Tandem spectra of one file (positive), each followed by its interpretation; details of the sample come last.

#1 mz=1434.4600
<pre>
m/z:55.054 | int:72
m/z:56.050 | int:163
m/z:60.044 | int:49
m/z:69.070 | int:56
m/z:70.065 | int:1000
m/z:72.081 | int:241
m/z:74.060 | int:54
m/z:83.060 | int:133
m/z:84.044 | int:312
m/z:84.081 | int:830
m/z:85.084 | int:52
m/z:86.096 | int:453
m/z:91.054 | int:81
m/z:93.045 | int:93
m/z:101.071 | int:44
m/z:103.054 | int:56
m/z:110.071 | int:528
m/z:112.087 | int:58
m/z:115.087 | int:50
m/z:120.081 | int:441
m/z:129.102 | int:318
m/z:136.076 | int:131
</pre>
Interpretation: Small ions: 136.076 C8H10NO+, 129.102 C6H13N2O+, 120.081 C8H10N+, 112.087 C5H10N3+, 110.071 C5H8N3+, 103.054 C8H7+, 93.045 C5H5N2+, 91.054 C7H7+, 86.096 C5H12N+, 84.081 C5H10N+, 84.044 C4H6NO+, 83.060 C4H7N2+, 74.060 C3H8NO+, 72.081 C4H10N+, 70.065 C4H8N+, 69.070 C5H9+, 56.050 C3H6N+, 55.054 C4H7+. Possible markers: 120.081 (phenylalanine immonium), 110.071 (histidine immonium), 86.096 (leucine or isoleucine immonium). RT = 5.5 min

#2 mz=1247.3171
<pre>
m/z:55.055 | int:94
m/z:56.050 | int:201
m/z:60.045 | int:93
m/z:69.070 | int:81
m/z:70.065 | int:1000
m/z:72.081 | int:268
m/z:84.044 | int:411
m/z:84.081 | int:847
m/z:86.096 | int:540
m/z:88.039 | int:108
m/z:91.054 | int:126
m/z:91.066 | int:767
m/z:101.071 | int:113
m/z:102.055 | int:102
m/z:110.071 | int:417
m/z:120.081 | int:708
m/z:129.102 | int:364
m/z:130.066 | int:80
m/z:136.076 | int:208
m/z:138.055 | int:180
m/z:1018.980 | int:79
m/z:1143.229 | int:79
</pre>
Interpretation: Small ions: 138.055 C7H8NO2+, 136.076 C8H10NO+, 129.102 C6H13N2O+, 120.081 C8H10N+, 110.071 C5H8N3+, 102.055 C4H8NO2+, 101.071 C4H9N2O+, 91.054 C7H7+, 88.039 C3H6NO2+, 86.096 C5H12N+, 84.081 C5H10N+, 84.044 C4H6NO+, 72.081 C4H10N+, 70.065 C4H8N+, 69.070 C5H9+, 60.045 C2H6NO+, 56.050 C3H6N+, 55.055 C4H7+. Possible markers: 136.076 (tyrosine immonium), 120.081 (phenylalanine immonium), 110.071 (histidine immonium). RT = 5.4 min

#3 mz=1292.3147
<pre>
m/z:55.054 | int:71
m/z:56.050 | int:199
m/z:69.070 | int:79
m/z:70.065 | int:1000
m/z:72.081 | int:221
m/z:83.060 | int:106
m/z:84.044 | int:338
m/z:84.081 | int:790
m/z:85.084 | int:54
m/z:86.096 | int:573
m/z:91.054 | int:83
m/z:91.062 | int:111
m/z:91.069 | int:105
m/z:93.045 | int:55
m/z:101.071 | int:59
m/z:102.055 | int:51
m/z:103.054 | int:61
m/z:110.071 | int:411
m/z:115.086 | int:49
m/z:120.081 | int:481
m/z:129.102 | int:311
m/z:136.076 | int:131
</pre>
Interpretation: Small ions: 136.076 C8H10NO+, 129.102 C6H13N2O+, 120.081 C8H10N+, 110.071 C5H8N3+, 103.054 C8H7+, 102.055 C4H8NO2+, 101.071 C4H9N2O+, 93.045 C5H5N2+, 91.054 C7H7+, 86.096 C5H12N+, 84.081 C5H10N+, 84.044 C4H6NO+, 83.060 C4H7N2+, 72.081 C4H10N+, 70.065 C4H8N+, 69.070 C5H9+, 56.050 C3H6N+, 55.054 C4H7+. Possible markers: 120.081 (phenylalanine immonium), 110.071 (histidine immonium), 86.096 (leucine or isoleucine immonium). RT = 5.5 min

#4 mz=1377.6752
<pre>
m/z:55.054 | int:77 | ion:C4H7+
m/z:56.050 | int:130 | ion:C3H6N+
m/z:69.070 | int:62 | ion:C5H9+
m/z:70.065 | int:1000 | ion:C4H8N+
m/z:71.068 | int:45
m/z:72.081 | int:267 | ion:C4H10N+
m/z:83.060 | int:57 | ion:C4H7N2+
m/z:84.044 | int:383 | ion:C4H6NO+
m/z:84.081 | int:811 | ion:C5H10N+
m/z:86.096 | int:623 | ion:C5H12N+
m/z:91.063 | int:361
m/z:91.070 | int:128
m/z:101.071 | int:49 | ion:C4H9N2O+
m/z:102.055 | int:71 | ion:C4H8NO2+
m/z:103.054 | int:60 | ion:C8H7+
m/z:110.071 | int:527
m/z:120.081 | int:538 | ion:C8H10N+
m/z:129.102 | int:295 | ion:C6H13N2O+
m/z:136.075 | int:176 | ion:C8H10NO+
m/z:176.861 | int:45
m/z:442.060 | int:47
m/z:641.747 | int:51
</pre>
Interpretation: Ion formula probably C64H110N2NaO24S2+. Another ion of the same compound would help confirm this. Confidence 0.72. RT = 5.5 min

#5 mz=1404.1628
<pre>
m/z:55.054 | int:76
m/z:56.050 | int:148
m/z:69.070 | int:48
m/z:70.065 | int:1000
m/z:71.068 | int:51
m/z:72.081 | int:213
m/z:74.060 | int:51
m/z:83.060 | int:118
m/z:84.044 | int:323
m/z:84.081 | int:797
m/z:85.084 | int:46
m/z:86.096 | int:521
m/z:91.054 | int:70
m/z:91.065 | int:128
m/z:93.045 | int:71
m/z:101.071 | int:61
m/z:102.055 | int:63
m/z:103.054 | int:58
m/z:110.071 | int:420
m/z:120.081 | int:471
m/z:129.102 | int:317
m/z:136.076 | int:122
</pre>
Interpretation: Small ions: 136.076 C8H10NO+, 129.102 C6H13N2O+, 120.081 C8H10N+, 110.071 C5H8N3+, 103.054 C8H7+, 102.055 C4H8NO2+, 101.071 C4H9N2O+, 93.045 C5H5N2+, 91.054 C7H7+, 86.096 C5H12N+, 84.081 C5H10N+, 84.044 C4H6NO+, 83.060 C4H7N2+, 74.060 C3H8NO+, 72.081 C4H10N+, 70.065 C4H8N+, 56.050 C3H6N+, 55.054 C4H7+. Possible markers: 120.081 (phenylalanine immonium), 110.071 (histidine immonium), 86.096 (leucine or isoleucine immonium). RT = 5.4 min

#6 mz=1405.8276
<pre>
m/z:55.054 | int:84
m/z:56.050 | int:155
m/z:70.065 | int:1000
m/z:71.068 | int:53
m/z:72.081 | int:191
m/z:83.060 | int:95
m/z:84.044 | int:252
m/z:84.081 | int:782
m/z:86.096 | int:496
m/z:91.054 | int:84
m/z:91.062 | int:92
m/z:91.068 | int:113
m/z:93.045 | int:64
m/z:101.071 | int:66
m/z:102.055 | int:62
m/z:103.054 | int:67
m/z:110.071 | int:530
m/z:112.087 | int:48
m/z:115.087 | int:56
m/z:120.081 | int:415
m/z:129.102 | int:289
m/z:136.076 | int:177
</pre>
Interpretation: Small ions: 136.076 C8H10NO+, 129.102 C6H13N2O+, 120.081 C8H10N+, 115.087 C5H11N2O+, 110.071 C5H8N3+, 103.054 C8H7+, 102.055 C4H8NO2+, 101.071 C4H9N2O+, 93.045 C5H5N2+, 91.054 C7H7+, 86.096 C5H12N+, 84.081 C5H10N+, 84.044 C4H6NO+, 83.060 C4H7N2+, 72.081 C4H10N+, 70.065 C4H8N+, 56.050 C3H6N+, 55.054 C4H7+. Possible markers: 136.076 (tyrosine immonium), 120.081 (phenylalanine immonium), 110.071 (histidine immonium). RT = 5.5 min

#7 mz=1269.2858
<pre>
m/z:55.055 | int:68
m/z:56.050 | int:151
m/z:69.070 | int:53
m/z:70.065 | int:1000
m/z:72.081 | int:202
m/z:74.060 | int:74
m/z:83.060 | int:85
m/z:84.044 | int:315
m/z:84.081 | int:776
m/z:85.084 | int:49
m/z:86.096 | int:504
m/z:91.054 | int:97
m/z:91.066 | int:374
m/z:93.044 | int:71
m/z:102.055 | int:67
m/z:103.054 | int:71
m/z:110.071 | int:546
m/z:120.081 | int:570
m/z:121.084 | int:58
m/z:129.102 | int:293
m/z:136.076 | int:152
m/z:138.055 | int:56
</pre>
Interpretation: Small ions: 138.055 C7H8NO2+, 136.076 C8H10NO+, 129.102 C6H13N2O+, 120.081 C8H10N+, 110.071 C5H8N3+, 103.054 C8H7+, 102.055 C4H8NO2+, 93.044 C5H5N2+, 91.054 C7H7+, 86.096 C5H12N+, 84.081 C5H10N+, 84.044 C4H6NO+, 83.060 C4H7N2+, 74.060 C3H8NO+, 72.081 C4H10N+, 70.065 C4H8N+, 69.070 C5H9+, 56.050 C3H6N+, 55.055 C4H7+. Possible markers: 136.076 (tyrosine immonium), 120.081 (phenylalanine immonium), 110.071 (histidine immonium). RT = 5.5 min

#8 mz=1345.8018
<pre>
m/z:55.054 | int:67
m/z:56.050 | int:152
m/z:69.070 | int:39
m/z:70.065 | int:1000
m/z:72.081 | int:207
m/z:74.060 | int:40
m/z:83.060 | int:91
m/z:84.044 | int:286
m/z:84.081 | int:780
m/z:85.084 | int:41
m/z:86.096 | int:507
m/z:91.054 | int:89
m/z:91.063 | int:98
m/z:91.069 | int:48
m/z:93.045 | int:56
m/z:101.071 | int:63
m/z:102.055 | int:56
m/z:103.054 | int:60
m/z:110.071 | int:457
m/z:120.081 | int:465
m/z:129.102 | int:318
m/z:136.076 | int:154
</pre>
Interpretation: Small ions: 136.076 C8H10NO+, 129.102 C6H13N2O+, 120.081 C8H10N+, 110.071 C5H8N3+, 103.054 C8H7+, 102.055 C4H8NO2+, 101.071 C4H9N2O+, 93.045 C5H5N2+, 91.054 C7H7+, 86.096 C5H12N+, 84.081 C5H10N+, 84.044 C4H6NO+, 83.060 C4H7N2+, 72.081 C4H10N+, 70.065 C4H8N+, 56.050 C3H6N+, 55.054 C4H7+. Possible markers: 136.076 (tyrosine immonium), 120.081 (phenylalanine immonium), 110.071 (histidine immonium). RT = 5.4 min

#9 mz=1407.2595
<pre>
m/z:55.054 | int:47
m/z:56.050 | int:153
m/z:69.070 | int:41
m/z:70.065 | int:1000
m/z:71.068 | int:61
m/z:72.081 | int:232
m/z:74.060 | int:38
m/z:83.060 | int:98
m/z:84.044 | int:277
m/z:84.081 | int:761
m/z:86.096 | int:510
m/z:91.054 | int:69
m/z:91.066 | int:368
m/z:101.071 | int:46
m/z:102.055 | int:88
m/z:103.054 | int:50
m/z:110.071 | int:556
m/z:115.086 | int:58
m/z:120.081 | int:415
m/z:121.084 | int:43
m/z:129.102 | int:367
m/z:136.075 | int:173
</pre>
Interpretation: Small ions: 136.075 C8H10NO+, 129.102 C6H13N2O+, 120.081 C8H10N+, 115.086 C5H11N2O+, 110.071 C5H8N3+, 103.054 C8H7+, 102.055 C4H8NO2+, 91.054 C7H7+, 86.096 C5H12N+, 84.081 C5H10N+, 84.044 C4H6NO+, 83.060 C4H7N2+, 72.081 C4H10N+, 70.065 C4H8N+, 56.050 C3H6N+. Possible markers: 136.075 (tyrosine immonium), 120.081 (phenylalanine immonium), 110.071 (histidine immonium). RT = 5.4 min

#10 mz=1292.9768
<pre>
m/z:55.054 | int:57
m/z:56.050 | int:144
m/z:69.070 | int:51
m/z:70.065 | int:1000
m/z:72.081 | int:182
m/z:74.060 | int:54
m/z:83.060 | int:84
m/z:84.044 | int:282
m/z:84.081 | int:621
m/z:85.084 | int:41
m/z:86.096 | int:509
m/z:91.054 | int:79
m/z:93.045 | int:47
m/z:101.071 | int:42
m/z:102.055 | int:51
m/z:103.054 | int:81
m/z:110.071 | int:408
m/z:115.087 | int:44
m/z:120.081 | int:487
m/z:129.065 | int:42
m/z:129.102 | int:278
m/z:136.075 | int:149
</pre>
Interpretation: Small ions: 136.075 C8H10NO+, 129.102 C6H13N2O+, 120.081 C8H10N+, 110.071 C5H8N3+, 103.054 C8H7+, 102.055 C4H8NO2+, 91.054 C7H7+, 86.096 C5H12N+, 84.081 C5H10N+, 84.044 C4H6NO+, 83.060 C4H7N2+, 74.060 C3H8NO+, 72.081 C4H10N+, 70.065 C4H8N+, 69.070 C5H9+, 56.050 C3H6N+, 55.054 C4H7+. Possible markers: 120.081 (phenylalanine immonium), 110.071 (histidine immonium), 86.096 (leucine or isoleucine immonium). RT = 5.5 min

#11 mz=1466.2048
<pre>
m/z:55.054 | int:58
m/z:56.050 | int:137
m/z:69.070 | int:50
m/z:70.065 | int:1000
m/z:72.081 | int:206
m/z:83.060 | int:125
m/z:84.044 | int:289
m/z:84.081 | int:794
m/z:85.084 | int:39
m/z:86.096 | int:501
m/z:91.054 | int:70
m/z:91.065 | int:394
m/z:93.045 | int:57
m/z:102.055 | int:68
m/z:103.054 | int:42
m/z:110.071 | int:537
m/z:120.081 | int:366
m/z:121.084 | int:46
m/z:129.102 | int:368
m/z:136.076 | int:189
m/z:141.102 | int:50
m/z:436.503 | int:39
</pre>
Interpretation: Small ions: 141.102 C7H13N2O+, 136.076 C8H10NO+, 129.102 C6H13N2O+, 120.081 C8H10N+, 110.071 C5H8N3+, 102.055 C4H8NO2+, 93.045 C5H5N2+, 91.054 C7H7+, 86.096 C5H12N+, 84.081 C5H10N+, 84.044 C4H6NO+, 83.060 C4H7N2+, 72.081 C4H10N+, 70.065 C4H8N+, 69.070 C5H9+, 56.050 C3H6N+, 55.054 C4H7+. Possible markers: 136.076 (tyrosine immonium), 120.081 (phenylalanine immonium), 110.071 (histidine immonium). RT = 5.5 min

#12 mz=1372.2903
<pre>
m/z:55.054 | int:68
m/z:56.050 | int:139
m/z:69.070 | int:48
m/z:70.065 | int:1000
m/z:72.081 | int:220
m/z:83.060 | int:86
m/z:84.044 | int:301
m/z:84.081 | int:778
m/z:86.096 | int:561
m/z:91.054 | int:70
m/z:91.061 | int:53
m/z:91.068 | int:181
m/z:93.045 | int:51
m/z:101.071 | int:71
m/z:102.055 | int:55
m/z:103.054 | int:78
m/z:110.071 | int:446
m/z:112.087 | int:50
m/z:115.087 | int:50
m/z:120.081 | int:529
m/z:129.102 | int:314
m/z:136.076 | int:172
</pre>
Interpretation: Small ions: 136.076 C8H10NO+, 129.102 C6H13N2O+, 120.081 C8H10N+, 115.087 C5H11N2O+, 110.071 C5H8N3+, 103.054 C8H7+, 102.055 C4H8NO2+, 101.071 C4H9N2O+, 93.045 C5H5N2+, 91.054 C7H7+, 86.096 C5H12N+, 84.081 C5H10N+, 84.044 C4H6NO+, 83.060 C4H7N2+, 72.081 C4H10N+, 70.065 C4H8N+, 56.050 C3H6N+, 55.054 C4H7+. Possible markers: 136.076 (tyrosine immonium), 120.081 (phenylalanine immonium), 110.071 (histidine immonium). RT = 5.4 min

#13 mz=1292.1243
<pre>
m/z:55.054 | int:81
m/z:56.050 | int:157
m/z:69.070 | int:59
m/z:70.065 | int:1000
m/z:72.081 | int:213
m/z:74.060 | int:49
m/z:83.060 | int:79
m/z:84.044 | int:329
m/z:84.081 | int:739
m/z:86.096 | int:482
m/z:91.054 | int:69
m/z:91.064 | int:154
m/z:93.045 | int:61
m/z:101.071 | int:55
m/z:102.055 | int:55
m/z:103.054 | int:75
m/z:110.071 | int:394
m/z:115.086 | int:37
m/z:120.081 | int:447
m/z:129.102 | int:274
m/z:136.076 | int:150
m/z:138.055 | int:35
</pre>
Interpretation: Small ions: 136.076 C8H10NO+, 129.102 C6H13N2O+, 120.081 C8H10N+, 110.071 C5H8N3+, 103.054 C8H7+, 102.055 C4H8NO2+, 101.071 C4H9N2O+, 93.045 C5H5N2+, 91.054 C7H7+, 86.096 C5H12N+, 84.081 C5H10N+, 84.044 C4H6NO+, 83.060 C4H7N2+, 72.081 C4H10N+, 70.065 C4H8N+, 69.070 C5H9+, 56.050 C3H6N+, 55.054 C4H7+. Possible markers: 120.081 (phenylalanine immonium), 110.071 (histidine immonium), 86.096 (leucine or isoleucine immonium). RT = 5.4 min

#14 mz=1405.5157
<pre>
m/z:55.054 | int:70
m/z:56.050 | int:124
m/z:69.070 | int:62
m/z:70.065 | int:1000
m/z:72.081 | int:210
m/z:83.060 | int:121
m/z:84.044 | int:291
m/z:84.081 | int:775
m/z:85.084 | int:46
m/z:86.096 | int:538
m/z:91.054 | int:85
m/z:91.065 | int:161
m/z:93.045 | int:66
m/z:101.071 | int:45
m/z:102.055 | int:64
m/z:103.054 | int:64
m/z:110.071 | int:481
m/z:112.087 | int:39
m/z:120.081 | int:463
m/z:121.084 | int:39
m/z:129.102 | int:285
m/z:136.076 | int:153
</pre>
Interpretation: Small ions: 136.076 C8H10NO+, 129.102 C6H13N2O+, 120.081 C8H10N+, 110.071 C5H8N3+, 103.054 C8H7+, 102.055 C4H8NO2+, 93.045 C5H5N2+, 91.054 C7H7+, 86.096 C5H12N+, 84.081 C5H10N+, 84.044 C4H6NO+, 83.060 C4H7N2+, 72.081 C4H10N+, 70.065 C4H8N+, 69.070 C5H9+, 56.050 C3H6N+, 55.054 C4H7+. Possible markers: 136.076 (tyrosine immonium), 120.081 (phenylalanine immonium), 110.071 (histidine immonium). RT = 5.4 min

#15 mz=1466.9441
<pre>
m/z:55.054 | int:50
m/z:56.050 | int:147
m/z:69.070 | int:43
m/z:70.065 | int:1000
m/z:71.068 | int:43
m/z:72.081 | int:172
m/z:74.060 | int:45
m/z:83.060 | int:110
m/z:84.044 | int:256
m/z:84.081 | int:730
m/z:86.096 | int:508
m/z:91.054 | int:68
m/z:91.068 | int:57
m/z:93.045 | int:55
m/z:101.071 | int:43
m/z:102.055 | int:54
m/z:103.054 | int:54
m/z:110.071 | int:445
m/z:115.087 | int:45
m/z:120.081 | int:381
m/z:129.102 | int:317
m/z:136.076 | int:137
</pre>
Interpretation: Small ions: 136.076 C8H10NO+, 129.102 C6H13N2O+, 120.081 C8H10N+, 110.071 C5H8N3+, 103.054 C8H7+, 102.055 C4H8NO2+, 93.045 C5H5N2+, 91.054 C7H7+, 86.096 C5H12N+, 84.081 C5H10N+, 84.044 C4H6NO+, 83.060 C4H7N2+, 72.081 C4H10N+, 70.065 C4H8N+, 56.050 C3H6N+. Possible markers: 120.081 (phenylalanine immonium), 110.071 (histidine immonium), 86.096 (leucine or isoleucine immonium). RT = 5.4 min

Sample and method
Sample origin: Mus musculus
Acquired on: Q Exactive
Sample: genotype: wild type; extract: 70% methanol; material: blood serum
Title: BAAT knockout mouse metabolome
Repository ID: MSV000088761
